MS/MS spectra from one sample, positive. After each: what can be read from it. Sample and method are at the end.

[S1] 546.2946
**above 30% of base peak** 285.243 [C17H33O3+]
**10-30%** 95.086 [C7H11+],109.101 [C8H13+],211.206 [C14H27O+],303.253 [C17H35O4+]
**below 10%** 81.070 [C6H9+],83.086,85.101 [C6H13+],97.101 [C7H13+],111.117 [C8H15+],123.117 [C9H15+],137.133 [C10H17+],191.001,229.217 [C14H29O2+]
Result: A weak lead: SQMG 14:0, C23H44O11S, [M+NH4]+. Confidence 0.67. Elutes at 10.0 min.

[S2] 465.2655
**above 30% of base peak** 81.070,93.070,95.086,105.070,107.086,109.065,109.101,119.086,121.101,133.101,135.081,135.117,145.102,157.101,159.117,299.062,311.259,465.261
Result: By mass alone: 159.117 C12H15+, 157.101 C12H13+, 145.102 C11H13+, 135.117 C10H15+, 135.081 C9H11O+, 133.101 C10H13+, 121.101 C9H13+, 119.086 C9H11+, 109.101 C8H13+, 109.065 C7H9O+, 107.086 C8H11+, 105.070 C8H9+, 95.086 C7H11+, 93.070 C7H9+, 81.070 C6H9+. No confident formula. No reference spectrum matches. Elutes at 10.2 min.

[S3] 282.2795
**above 30% of base peak** 81.070 [C6H9+],83.086 [C6H11+],95.086 [C7H11+],97.101 [C7H13+],135.117 [C10H15+],247.242 [C18H31+ (H2O + NH3 lost)],265.253 [C18H33O+ (NH3 lost)],282.280 [C18H36NO+ precursor]
**10-30%** 93.070 [C7H9+],97.065 [C6H9O+],100.076 [C5H10NO+],107.086 [C8H11+],109.101 [C8H13+],111.081 [C7H11O+],111.117 [C8H15+],114.092 [C6H12NO+],121.101 [C9H13+],149.133 [C11H17+]
Result: A weak lead: FA 18:1 amide, C18H35NO, [M+H]+. Confidence 0.52. Elutes at 10.2 min.

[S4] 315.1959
**above 30% of base peak** 115.039 [C5H7O3+],283.109,283.169 [C19H23O2+ (CH4O lost)],315.196 [C20H27O3+ precursor]
**10-30%** 93.070 [C7H9+],95.086 [C7H11+],107.086 [C8H11+],119.086 [C9H11+],121.101 [C9H13+],131.086 [C10H11+],133.101 [C10H13+],145.101 [C11H13+],157.101 [C12H13+],159.117 [C12H15+],171.117 [C13H15+],201.128 [C14H17O+],255.175 [C18H23O+ (C2H4O2 lost)],297.185 [C20H25O2+ (H2O lost)]
Result: The ion is C20H27O3+. Confidence 1.00. Elutes at 10.4 min.

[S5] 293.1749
**above 30% of base peak** 237.112 [C13H17O4+ (C4H8 lost)],293.175 [C17H25O4+ precursor]
**10-30%** 209.117 [C12H17O3+ (C5H8O lost)]
**below 10%** 85.065 [C5H9O+],107.086 [C8H11+],111.044 [C6H7O2+],121.101 [C9H13+],137.096 [C9H13O+],149.096 [C10H13O+],149.133 [C11H17+],153.055 [C8H9O3+],159.081 [C11H11O+],163.112 [C11H15O+],173.096 [C12H13O+],181.050 [C9H9O4+],191.107 [C12H15O2+],219.102 [C13H15O3+ (C4H10O lost)],251.128 [C14H19O4+ (C3H6 lost)]
Result: Likely formula C17H24O4 ([M+H]+, ion C17H25O4+). This scan alone may not settle the call. Confidence 0.85. Elutes at 10.4 min.

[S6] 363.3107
**above 30% of base peak** 89.060,133.086,195.123 [C8H19O5+],251.176
**10-30%** 85.101 [C6H13+],122.024,133.101 [C10H13+],348.054
**below 10%** 107.070 [C4H11O3+],139.050,151.097 [C6H15O4+],177.112,207.116,221.133,235.112,236.156,249.128,281.153
Result: Ion formula probably C20H43O5+. Confidence 0.71. Elutes at 10.7 min.

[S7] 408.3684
**above 30% of base peak** 89.060,133.086,195.123 [C8H19O5+],391.341 [C22H47O5+ (NH3 lost)]
**10-30%** 85.102 [C6H13+],117.055 [C5H9O3+],177.112
**below 10%** 76.941,78.048,83.085,95.086 [C7H11+],109.101 [C8H13+],112.109,151.098 [C6H15O4+],229.929
Result: [M+NH4]+ of C22H46O5; a weak lead is 2-[2-[2-(2-tetradecoxyethoxy)ethoxy]ethoxy]ethanol, CCCCCCCCCCCCCCOCCOCCOCCOCCO or something close to it. Class: Organooxygen compounds. Confidence 0.55. Elutes at 10.9 min.
Chance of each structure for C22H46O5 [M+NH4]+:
  2-[2-[2-(2-tetradecoxyethoxy)ethoxy]ethoxy]ethanol, CCCCCCCCCCCCCCOCCOCCOCCOCCO: 55%
  not listed: 45%

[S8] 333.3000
**above 30% of base peak** 85.101 [C6H13+],89.060,151.097 [C6H15O4+]
**10-30%** 133.086
**below 10%** 83.086,97.101,99.117,107.070 [C4H11O3+],117.091 [C6H13O2+],315.287
Result: [M+H]+ of C19H40O4; a weak lead is 2-[2-(2-tridecoxyethoxy)ethoxy]ethanol, CCCCCCCCCCCCCOCCOCCOCCO or something close to it. Confidence 0.62. Elutes at 10.9 min.
Chance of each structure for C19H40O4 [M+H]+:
  2-[2-(2-tridecoxyethoxy)ethoxy]ethanol, CCCCCCCCCCCCCOCCOCCOCCO: 62%
  2-[2-[2-(11-methyldodecoxy)ethoxy]ethoxy]ethanol, CC(C)CCCCCCCCCCOCCOCCOCCO: 4%
  not listed: 34%

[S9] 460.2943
**above 30% of base peak** 89.060 [C4H9O2+],133.086 [C6H13O3+],195.123 [C8H19O5+],363.311 [C20H43O5+ (H3NO3S lost)]
**10-30%** 85.102 [C6H13+],177.113 [C8H17O4+]
**below 10%** 97.102,107.070 [C4H11O3+],151.097 [C6H15O4+],257.249,315.260,315.315,315.358
Result: Likely CCCCCCCCCCCCOCCOCCOCCOCCOS(=O)(=O)O or a close isomer (C20H42O8S, [M+NH4]+). Confidence 0.75. Elutes at 11.8 min.
Chance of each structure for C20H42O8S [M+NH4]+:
  CCCCCCCCCCCCOCCOCCOCCOCCOS(=O)(=O)O: 75%
  not listed: 25%

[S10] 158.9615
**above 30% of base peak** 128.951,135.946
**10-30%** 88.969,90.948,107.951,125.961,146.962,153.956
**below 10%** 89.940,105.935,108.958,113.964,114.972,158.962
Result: Likely inorganic or metal-containing ion. Confidence 0.80. Elutes at 13.3 min.

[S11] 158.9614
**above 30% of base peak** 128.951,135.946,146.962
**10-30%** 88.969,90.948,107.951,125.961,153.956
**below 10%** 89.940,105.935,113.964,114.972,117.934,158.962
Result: Likely inorganic or metal-containing ion. Confidence 0.80. Elutes at 13.4 min.

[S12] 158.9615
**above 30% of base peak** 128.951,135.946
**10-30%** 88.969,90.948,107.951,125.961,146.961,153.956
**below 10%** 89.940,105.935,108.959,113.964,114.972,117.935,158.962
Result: Likely inorganic or metal-containing ion. Confidence 0.80. Elutes at 13.5 min.

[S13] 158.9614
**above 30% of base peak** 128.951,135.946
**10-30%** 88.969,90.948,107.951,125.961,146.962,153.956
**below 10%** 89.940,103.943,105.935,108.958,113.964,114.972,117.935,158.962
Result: Likely inorganic or metal-containing ion. Confidence 0.80. Elutes at 13.6 min.

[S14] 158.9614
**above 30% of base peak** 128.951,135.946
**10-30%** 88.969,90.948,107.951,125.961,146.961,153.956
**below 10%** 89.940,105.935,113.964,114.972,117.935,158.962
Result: Likely inorganic or metal-containing ion. Confidence 0.80. Elutes at 13.7 min.

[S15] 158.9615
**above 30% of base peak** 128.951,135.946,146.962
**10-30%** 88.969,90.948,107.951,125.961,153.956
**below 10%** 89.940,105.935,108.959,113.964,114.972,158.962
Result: Likely inorganic or metal-containing ion. Confidence 0.80. Elutes at 13.8 min.

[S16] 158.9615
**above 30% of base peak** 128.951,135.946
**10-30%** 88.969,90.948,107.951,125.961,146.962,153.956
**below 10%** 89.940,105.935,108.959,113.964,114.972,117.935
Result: Likely inorganic or metal-containing ion. Confidence 0.80. Elutes at 13.9 min.

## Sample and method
Source given for the study: Ocean Environmental Samples
Acquired on: Q Exactive
Method: Q Exactive
Study: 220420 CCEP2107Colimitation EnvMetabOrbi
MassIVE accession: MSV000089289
